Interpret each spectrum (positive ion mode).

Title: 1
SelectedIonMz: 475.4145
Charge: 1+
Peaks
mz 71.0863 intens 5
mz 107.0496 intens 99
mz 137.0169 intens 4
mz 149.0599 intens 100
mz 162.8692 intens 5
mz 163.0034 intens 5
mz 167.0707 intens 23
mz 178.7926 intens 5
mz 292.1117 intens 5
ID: Likely octadecyl 3-(3-tert-butyl-4-hydroxyphenyl)propanoate, CCCCCCCCCCCCCCCCCCOC(=O)CCc1ccc(O)c(C(C)(C)C)c1 or a close isomer (C31H54O3, [M+H]+). Likely class: Fatty Acyls. (p = 0.70). Retention time: 21.2 min.
Candidates for C31H54O3 [M+H]+, with the chance of each: 0.70 octadecyl 3-(3-tert-butyl-4-hydroxyphenyl)propanoate, CCCCCCCCCCCCCCCCCCOC(=O)CCc1ccc(O)c(C(C)(C)C)c1; 0.04 tetradecyl 3-(3,5-ditert-butyl-4-hydroxyphenyl)propanoate, CCCCCCCCCCCCCCOC(=O)CCc1cc(C(C)(C)C)c(O)c(C(C)(C)C)c1; 0.26 other
Fragment ions: m/z 71.0863 C5H11+; m/z 107.0496 C7H7O+; m/z 149.0599 C9H9O2+; m/z 167.0707 C9H11O3+

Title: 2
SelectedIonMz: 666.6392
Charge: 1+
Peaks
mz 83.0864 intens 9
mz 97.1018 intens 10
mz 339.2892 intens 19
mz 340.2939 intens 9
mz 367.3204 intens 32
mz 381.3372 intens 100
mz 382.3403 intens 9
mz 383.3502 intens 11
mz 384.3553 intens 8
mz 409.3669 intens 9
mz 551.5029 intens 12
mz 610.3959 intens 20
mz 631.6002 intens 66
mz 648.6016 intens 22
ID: Ion C42H84NO4+, likely [M+NH4]+ of C42H80O4; structure open. Likely class: Glycerolipids. (p = 0.97). Retention time: 21.2 min.
Fragment ions: m/z 83.0864 C6H11+; m/z 97.1018 C7H13+; m/z 339.2892 C21H39O3+; m/z 367.3204 C23H43O3+; m/z 381.3372 C24H45O3+; m/z 409.3669 C26H49O3+; m/z 551.5029 C35H67O4+; m/z 631.6002 C42H79O3+ (H2O + NH3 lost)

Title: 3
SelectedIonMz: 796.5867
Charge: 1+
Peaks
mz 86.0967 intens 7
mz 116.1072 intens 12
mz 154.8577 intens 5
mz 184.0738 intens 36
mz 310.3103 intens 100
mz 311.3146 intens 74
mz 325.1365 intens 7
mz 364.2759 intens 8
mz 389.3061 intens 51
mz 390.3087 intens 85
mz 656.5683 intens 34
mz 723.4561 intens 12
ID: Ion C45H83NO8P+, likely [M+H]+ of C45H82NO8P; structure open. Likely class: Glycerophospholipids. (p = 0.84). Retention time: 21.2 min.
Candidates for C45H82NO8P [M+H]+, with the chance of each: 0.29 CCCCCC=CCC=CCC=CCC=CCCCCCC(=O)OCC(O)COP(=O)(O)OCCNC(=O)CCCCCCCCCCCCCCCCC; 0.71 other
Fragment ions: m/z 86.0967 C5H12N+; m/z 116.1072 C6H14NO+; m/z 310.3103 C20H40NO+; m/z 389.3061 C25H41O3+

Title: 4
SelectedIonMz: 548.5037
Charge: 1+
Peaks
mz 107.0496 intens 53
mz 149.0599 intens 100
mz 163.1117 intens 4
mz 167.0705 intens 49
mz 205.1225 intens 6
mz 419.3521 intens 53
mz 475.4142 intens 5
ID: Likely Irganox 1076, CCCCCCCCCCCCCCCCCCOC(=O)CCc1cc(C(C)(C)C)c(O)c(C(C)(C)C)c1 or a close isomer (C35H62O3, [M+NH4]+). Likely class: Fatty Acyls. (p = 0.73). Retention time: 21.3 min.
Candidates for C35H62O3 [M+NH4]+, with the chance of each: 0.73 Irganox 1076, CCCCCCCCCCCCCCCCCCOC(=O)CCc1cc(C(C)(C)C)c(O)c(C(C)(C)C)c1; 0.05 octadecyl 3-(2,3-ditert-butyl-4-hydroxyphenyl)propanoate, CCCCCCCCCCCCCCCCCCOC(=O)CCc1ccc(O)c(C(C)(C)C)c1C(C)(C)C; 0.22 other
Fragment ions: m/z 107.0496 C7H7O+; m/z 149.0599 C9H9O2+; m/z 163.1117 C11H15O+; m/z 167.0705 C9H11O3+; m/z 205.1225 C13H17O2+; m/z 419.3521 C27H47O3+; m/z 475.4142 C31H55O3+ (C4H11N lost)

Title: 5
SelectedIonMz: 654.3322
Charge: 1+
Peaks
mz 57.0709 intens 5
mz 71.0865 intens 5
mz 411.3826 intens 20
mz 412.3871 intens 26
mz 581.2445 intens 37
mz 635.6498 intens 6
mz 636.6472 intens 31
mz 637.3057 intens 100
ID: Tentatively CC(C)(C)c1ccc(OP2(=O)OCC3(CO2)COP(=O)(Oc2ccc(C(C)(C)C)cc2C(C)(C)C)OC3)c(C(C)(C)C)c1 (C33H50O8P2, [M+NH4]+). This scan alone may not settle the call. (p = 0.58). Retention time: 21.3 min.
Candidates for C33H50O8P2 [M+NH4]+, with the chance of each: 0.58 CC(C)(C)c1ccc(OP2(=O)OCC3(CO2)COP(=O)(Oc2ccc(C(C)(C)C)cc2C(C)(C)C)OC3)c(C(C)(C)C)c1; 0.42 other
Fragment ions: m/z 57.0709 C4H9+; m/z 71.0865 C5H11+; m/z 581.2445 C29H43O8P2+ (C4H11N lost); m/z 637.3057 C33H51O8P2+ (NH3 lost)

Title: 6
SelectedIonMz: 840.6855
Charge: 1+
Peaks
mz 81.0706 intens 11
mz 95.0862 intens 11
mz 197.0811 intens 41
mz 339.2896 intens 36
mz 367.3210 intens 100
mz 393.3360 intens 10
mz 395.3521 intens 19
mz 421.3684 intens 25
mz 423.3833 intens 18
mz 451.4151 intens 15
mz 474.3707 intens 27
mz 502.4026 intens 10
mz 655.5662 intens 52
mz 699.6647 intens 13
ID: Best ion formula, uncertain: C49H95NO7P+. Another ion of the same compound would help confirm this. (p = 0.57). Retention time: 21.3 min.
Fragment ions: m/z 81.0706 C6H9+; m/z 95.0862 C7H11+; m/z 197.0811 C10H13O4+; m/z 339.2896 C21H39O3+; m/z 367.3210 C23H43O3+; m/z 393.3360 C25H45O3+; m/z 395.3521 C25H47O3+; m/z 421.3684 C27H49O3+; m/z 423.3833 C27H51O3+; m/z 451.4151 C29H55O3+; m/z 474.3707 C26H53NO4P+; m/z 502.4026 C28H57NO4P+; m/z 699.6647 C47H87O3+

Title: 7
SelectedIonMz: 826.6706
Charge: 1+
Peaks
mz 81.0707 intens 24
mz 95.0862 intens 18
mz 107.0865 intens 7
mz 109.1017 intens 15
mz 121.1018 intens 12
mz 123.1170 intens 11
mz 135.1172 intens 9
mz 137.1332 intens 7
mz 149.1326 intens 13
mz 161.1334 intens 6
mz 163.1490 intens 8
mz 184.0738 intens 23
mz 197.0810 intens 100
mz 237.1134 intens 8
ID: Small ions: 149.1326 C11H17+, 137.1332 C10H17+, 135.1172 C10H15+, 123.1170 C9H15+, 121.1018 C9H13+, 109.1017 C8H13+, 95.0862 C7H11+. No formula scored well. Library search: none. Retention time: 21.3 min.

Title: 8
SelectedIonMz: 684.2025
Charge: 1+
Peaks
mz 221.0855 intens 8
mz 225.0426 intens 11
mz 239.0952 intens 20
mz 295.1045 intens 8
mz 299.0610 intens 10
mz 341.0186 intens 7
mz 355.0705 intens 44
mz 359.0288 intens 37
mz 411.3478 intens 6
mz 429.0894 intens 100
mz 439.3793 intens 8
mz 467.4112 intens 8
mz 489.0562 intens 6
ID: Reads as siloxane background ion. (p = 0.95). Retention time: 21.4 min.

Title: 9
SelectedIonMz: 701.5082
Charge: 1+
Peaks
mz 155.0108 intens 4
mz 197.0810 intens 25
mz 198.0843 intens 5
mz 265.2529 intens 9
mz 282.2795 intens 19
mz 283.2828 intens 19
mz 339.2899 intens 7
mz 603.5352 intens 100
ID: Ion C39H74O8P+, likely [M+H]+ of C39H73O8P; structure open. This scan alone may not settle the call. (p = 0.76). Retention time: 21.4 min.
Fragment ions: m/z 155.0108 C3H8O5P+; m/z 197.0810 C10H13O4+; m/z 265.2529 C18H33O+; m/z 339.2899 C21H39O3+; m/z 603.5352 C39H71O4+ (H3PO4 lost)

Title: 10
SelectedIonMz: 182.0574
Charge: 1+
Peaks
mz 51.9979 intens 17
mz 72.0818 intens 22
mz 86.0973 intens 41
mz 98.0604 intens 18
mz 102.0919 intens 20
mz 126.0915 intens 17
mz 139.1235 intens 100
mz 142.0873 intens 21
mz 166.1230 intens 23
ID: The ion is C5H13NO4P+. This scan alone may not settle the call. Much of the strong signal is not assigned to this ion. Retention time: 21.4 min.

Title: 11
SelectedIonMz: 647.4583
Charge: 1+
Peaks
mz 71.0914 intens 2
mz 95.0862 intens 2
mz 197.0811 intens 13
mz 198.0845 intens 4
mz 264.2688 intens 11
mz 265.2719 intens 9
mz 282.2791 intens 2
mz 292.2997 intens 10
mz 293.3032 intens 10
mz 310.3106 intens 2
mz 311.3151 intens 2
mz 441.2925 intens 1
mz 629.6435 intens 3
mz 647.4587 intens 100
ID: The ion is C42H64O3P+. This scan alone may not settle the call. Retention time: 21.4 min.

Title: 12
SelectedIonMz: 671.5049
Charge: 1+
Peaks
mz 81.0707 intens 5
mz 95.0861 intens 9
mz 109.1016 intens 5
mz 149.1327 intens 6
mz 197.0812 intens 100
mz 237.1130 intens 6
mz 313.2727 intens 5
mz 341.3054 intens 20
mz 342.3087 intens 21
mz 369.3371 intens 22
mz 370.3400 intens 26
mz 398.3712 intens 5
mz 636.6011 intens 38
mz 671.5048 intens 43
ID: Small ions: 149.1327 C11H17+, 109.1016 C8H13+, 95.0861 C7H11+. No formula scored well. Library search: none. Retention time: 21.4 min.

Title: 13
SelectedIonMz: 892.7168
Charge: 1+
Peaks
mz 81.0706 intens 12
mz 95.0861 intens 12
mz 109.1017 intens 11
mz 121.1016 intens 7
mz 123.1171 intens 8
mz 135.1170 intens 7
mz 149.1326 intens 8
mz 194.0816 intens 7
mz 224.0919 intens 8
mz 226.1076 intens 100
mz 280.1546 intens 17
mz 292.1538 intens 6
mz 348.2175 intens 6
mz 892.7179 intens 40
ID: Small ions: 149.1326 C11H17+, 135.1170 C10H15+, 123.1171 C9H15+, 121.1016 C9H13+, 109.1017 C8H13+, 95.0861 C7H11+, 81.0706 C6H9+. No formula scored well. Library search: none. Retention time: 21.4 min.

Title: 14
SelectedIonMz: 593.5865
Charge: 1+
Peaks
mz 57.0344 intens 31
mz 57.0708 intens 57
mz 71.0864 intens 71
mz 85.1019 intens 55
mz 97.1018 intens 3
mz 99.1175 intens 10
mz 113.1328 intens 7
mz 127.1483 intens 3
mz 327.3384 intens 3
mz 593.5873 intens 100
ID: Best ion formula, uncertain: C39H77O3+. Another ion of the same compound would help confirm this. (p = 0.78). Retention time: 21.5 min.
Fragment ions: m/z 57.0344 C3H5O+; m/z 57.0708 C4H9+; m/z 71.0864 C5H11+; m/z 85.1019 C6H13+; m/z 97.1018 C7H13+; m/z 99.1175 C7H15+; m/z 113.1328 C8H17+; m/z 127.1483 C9H19+; m/z 593.5873 C39H77O3+ precursor

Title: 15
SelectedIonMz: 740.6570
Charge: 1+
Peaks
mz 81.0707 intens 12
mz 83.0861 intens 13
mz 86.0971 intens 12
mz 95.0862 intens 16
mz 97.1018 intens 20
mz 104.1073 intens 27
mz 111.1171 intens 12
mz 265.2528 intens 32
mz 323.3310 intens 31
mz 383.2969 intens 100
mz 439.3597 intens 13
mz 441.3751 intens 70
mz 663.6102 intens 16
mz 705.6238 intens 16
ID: Small ions: 111.1171 C8H15+, 104.1073 C5H14NO+, 97.1018 C7H13+, 95.0862 C7H11+, 86.0971 C5H12N+, 83.0861 C6H11+. No formula scored well. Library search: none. Retention time: 21.5 min.

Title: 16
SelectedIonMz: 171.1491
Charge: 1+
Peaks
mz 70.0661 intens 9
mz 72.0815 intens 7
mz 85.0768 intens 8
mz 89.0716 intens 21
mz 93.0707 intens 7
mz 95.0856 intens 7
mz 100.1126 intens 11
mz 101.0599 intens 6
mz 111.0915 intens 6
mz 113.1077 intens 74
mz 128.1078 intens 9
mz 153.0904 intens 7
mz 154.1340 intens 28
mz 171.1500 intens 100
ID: Ion C9H19N2O+, likely [M+H]+ of C9H18N2O; structure open. (p = 0.83). Retention time: 21.5 min.
Fragment ions: m/z 70.0661 C4H8N+; m/z 72.0815 C4H10N+ (C5H9NO lost); m/z 85.0768 C4H9N2+ (C5H10O lost); m/z 89.0716 C3H9N2O+ (C6H10 lost); m/z 93.0707 C7H9+ (C2H10N2O lost); m/z 95.0856 C7H11+ (C2H8N2O lost); m/z 100.1126 C6H14N+ (C3H5NO lost); m/z 111.0915 C6H11N2+ (C3H8O lost); m/z 113.1077 C6H13N2+ (C3H6O lost); m/z 128.1078 C7H14NO+ (C2H5N lost); m/z 171.1500 C9H19N2O+ precursor

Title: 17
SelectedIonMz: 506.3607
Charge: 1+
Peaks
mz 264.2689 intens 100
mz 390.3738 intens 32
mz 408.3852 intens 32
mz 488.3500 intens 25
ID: Likely the lipid CerP 26:1;O2 (C26H52NO6P, [M+H]+). (p = 0.79). Retention time: 21.5 min.
Fragment ions: m/z 264.2689 C18H34N+; m/z 408.3852 C26H50NO2+ (H3PO4 lost); m/z 488.3500 C26H51NO5P+ (H2O lost)

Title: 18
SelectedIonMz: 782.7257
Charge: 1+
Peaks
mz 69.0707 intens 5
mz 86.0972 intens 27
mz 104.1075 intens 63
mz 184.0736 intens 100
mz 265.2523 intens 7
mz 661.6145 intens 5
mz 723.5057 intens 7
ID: Small ions: 104.1075 C5H14NO+, 86.0972 C5H12N+. No formula scored well. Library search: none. Retention time: 21.5 min.

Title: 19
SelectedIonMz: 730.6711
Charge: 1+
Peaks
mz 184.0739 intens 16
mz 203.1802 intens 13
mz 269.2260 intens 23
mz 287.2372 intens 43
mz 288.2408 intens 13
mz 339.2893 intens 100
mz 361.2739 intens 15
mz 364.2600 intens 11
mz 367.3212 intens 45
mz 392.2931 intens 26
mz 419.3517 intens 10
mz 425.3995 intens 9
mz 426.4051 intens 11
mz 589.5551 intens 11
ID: Tentative formulas, best first: C47H88NO4+ (score 0.79, explains 86%). Under C47H88NO4+: main product ions: 589.5551 C39H73O3+, 425.3995 C27H53O3+, 419.3517 C27H47O3+, 367.3212 C23H43O3+, 361.2739 C23H37O3+, 339.2893 C21H39O3+, 287.2372 C20H31O+, 269.2260 C20H29+, 203.1802 C15H23+. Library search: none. Retention time: 21.5 min.

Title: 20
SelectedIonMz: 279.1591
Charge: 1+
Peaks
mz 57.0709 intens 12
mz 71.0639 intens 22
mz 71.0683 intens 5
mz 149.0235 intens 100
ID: Ion C16H23O4+, likely [M+H]+ of C16H22O4; structure open. Likely class: Benzene and substituted derivatives. This scan alone may not settle the call. (p = 0.90). Retention time: 21.5 min.
Candidates for C16H22O4 [M+H]+, with the chance of each: 0.30 Dibutyl phthalate, CCCCOC(=O)c1ccccc1C(=O)OCCCC; 0.19 Diisobutyl phthalate, CC(C)COC(=O)c1ccccc1C(=O)OCC(C)C; 0.05 MEHP, CCCCC(CC)COC(=O)c1ccccc1C(=O)O; 0.04 2-Methyl butyl propyl phthalate, CCCOC(=O)c1ccccc1C(=O)OCC(C)CC; 0.03 Octyl hydrogen phthalate, CCCCCCCCOC(=O)c1ccccc1C(=O)O; 0.39 other
Fragment ions: m/z 57.0709 C4H9+; m/z 149.0235 C8H5O3+

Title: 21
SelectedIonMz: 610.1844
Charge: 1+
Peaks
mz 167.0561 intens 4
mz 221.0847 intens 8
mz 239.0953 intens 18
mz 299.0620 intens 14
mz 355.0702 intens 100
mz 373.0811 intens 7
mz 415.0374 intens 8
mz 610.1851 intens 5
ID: Reads as siloxane background ion. (p = 0.95). Retention time: 21.5 min.

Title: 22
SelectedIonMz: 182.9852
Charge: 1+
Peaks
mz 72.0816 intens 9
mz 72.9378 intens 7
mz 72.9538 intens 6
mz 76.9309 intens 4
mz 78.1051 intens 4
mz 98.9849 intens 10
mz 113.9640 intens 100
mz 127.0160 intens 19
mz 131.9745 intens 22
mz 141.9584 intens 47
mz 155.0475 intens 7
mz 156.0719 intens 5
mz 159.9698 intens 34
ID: Reads as inorganic or metal-containing ion. (p = 0.80). Retention time: 21.5 min.

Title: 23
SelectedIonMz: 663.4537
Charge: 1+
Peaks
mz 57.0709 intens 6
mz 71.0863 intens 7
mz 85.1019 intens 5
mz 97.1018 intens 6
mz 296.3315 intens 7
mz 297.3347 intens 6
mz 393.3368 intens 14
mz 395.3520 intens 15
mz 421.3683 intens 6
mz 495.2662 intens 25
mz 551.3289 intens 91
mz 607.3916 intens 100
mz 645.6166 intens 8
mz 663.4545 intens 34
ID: [M+H]+ of C42H63O4P, probably Tris(2,4-di-tert-butylphenyl)phosphate, CC(C)(C)c1ccc(OP(=O)(Oc2ccc(C(C)(C)C)cc2C(C)(C)C)Oc2ccc(C(C)(C)C)cc2C(C)(C)C)c(C(C)(C)C)c1. Likely class: Organic phosphoric acids and derivatives. (p = 0.74). Retention time: 21.6 min.
Candidates for C42H63O4P [M+H]+, with the chance of each: 0.74 Tris(2,4-di-tert-butylphenyl)phosphate, CC(C)(C)c1ccc(OP(=O)(Oc2ccc(C(C)(C)C)cc2C(C)(C)C)Oc2ccc(C(C)(C)C)cc2C(C)(C)C)c(C(C)(C)C)c1; 0.26 other
Fragment ions: m/z 57.0709 C4H9+; m/z 71.0863 C5H11+; m/z 85.1019 C6H13+; m/z 97.1018 C7H13+; m/z 495.2662 C30H40O4P+; m/z 551.3289 C34H48O4P+; m/z 607.3916 C38H56O4P+ (C4H8 lost); m/z 663.4545 C42H64O4P+ precursor

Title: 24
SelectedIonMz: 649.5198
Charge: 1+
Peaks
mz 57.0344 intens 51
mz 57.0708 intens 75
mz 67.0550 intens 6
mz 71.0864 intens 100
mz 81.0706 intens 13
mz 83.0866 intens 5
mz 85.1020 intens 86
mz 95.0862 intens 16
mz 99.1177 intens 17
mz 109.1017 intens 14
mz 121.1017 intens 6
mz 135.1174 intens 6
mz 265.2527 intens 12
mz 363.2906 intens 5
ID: Small ions: 135.1174 C10H15+, 121.1017 C9H13+, 109.1017 C8H13+, 95.0862 C7H11+, 85.1020 C6H13+, 81.0706 C6H9+. No formula scored well. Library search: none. Retention time: 21.6 min.

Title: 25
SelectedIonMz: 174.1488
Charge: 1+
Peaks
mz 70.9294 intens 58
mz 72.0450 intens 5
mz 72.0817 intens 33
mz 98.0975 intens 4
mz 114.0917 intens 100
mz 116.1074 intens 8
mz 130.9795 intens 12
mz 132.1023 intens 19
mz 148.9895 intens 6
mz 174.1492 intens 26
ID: Best ion formula, uncertain: C9H20NO2+. This spectrum alone may not be enough to confirm it. (p = 0.84). Retention time: 21.6 min.
Candidates for C9H19NO2 [M+H]+, with the chance of each: 0.10 CC(=O)CC(C)NC(C)(C)CO (in silico); 0.90 other
Fragment ions: m/z 72.0450 C3H6NO+; m/z 72.0817 C4H10N+; m/z 98.0975 C6H12N+ (C3H8O2 lost); m/z 114.0917 C6H12NO+ (C3H8O lost); m/z 116.1074 C6H14NO+ (C3H6O lost); m/z 132.1023 C6H14NO2+ (C3H6 lost); m/z 174.1492 C9H20NO2+ precursor

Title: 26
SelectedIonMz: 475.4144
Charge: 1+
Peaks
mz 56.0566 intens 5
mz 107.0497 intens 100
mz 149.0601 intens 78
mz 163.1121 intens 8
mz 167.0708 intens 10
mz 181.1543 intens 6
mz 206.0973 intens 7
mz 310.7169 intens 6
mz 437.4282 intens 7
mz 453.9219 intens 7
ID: Tentatively octadecyl 3-(3-tert-butyl-4-hydroxyphenyl)propanoate, CCCCCCCCCCCCCCCCCCOC(=O)CCc1ccc(O)c(C(C)(C)C)c1 or a related isomer (C31H54O3, [M+H]+). Likely class: Fatty Acyls. (p = 0.70). Retention time: 21.6 min.
Candidates for C31H54O3 [M+H]+, with the chance of each: 0.70 octadecyl 3-(3-tert-butyl-4-hydroxyphenyl)propanoate, CCCCCCCCCCCCCCCCCCOC(=O)CCc1ccc(O)c(C(C)(C)C)c1; 0.04 tetradecyl 3-(3,5-ditert-butyl-4-hydroxyphenyl)propanoate, CCCCCCCCCCCCCCOC(=O)CCc1cc(C(C)(C)C)c(O)c(C(C)(C)C)c1; 0.26 other
Fragment ions: m/z 107.0497 C7H7O+; m/z 149.0601 C9H9O2+; m/z 163.1121 C11H15O+; m/z 167.0708 C9H11O3+

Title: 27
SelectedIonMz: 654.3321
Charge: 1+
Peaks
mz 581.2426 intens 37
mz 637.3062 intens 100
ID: Tentatively CC(C)(C)c1ccc(OP2(=O)OCC3(CO2)COP(=O)(Oc2ccc(C(C)(C)C)cc2C(C)(C)C)OC3)c(C(C)(C)C)c1 (C33H50O8P2, [M+NH4]+). This scan alone may not settle the call. (p = 0.58). Retention time: 21.7 min.
Candidates for C33H50O8P2 [M+NH4]+, with the chance of each: 0.58 CC(C)(C)c1ccc(OP2(=O)OCC3(CO2)COP(=O)(Oc2ccc(C(C)(C)C)cc2C(C)(C)C)OC3)c(C(C)(C)C)c1; 0.42 other
Fragment ions: m/z 581.2426 C29H43O8P2+ (C4H11N lost); m/z 637.3062 C33H51O8P2+ (NH3 lost)

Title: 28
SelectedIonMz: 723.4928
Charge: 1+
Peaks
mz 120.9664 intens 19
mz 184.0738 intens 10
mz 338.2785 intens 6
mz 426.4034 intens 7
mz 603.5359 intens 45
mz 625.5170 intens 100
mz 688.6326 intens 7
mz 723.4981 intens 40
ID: Ion C39H73NaO8P+, likely [M+Na]+ of C39H73O8P; structure open. Likely class: Glycerophospholipids. This scan alone may not settle the call. (p = 0.76). Retention time: 21.7 min.
Fragment ions: m/z 625.5170 C39H70NaO4+ (H3PO4 lost); m/z 723.4981 C39H73NaO8P+ precursor

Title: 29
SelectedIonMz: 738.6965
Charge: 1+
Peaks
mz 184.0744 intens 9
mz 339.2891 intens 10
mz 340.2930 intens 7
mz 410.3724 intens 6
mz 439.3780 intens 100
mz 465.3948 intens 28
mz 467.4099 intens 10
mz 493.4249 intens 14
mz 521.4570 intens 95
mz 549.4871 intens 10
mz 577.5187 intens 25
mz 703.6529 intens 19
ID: Best ion formula, uncertain: C46H92NO5+. Retention time: 21.7 min.

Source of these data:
Source: Mus musculus
Instrument: Q Exactive
Sample: extract: chloroform lipid extract, 3x diluted; material: whole brain; genotype: wild type
Data set: MetaboLights MTBLS378 - GNPS FDR-controlled metabolite annotation for high-resolution imaging mass spectrometry imaging MS (LC-MS assay)
MassIVE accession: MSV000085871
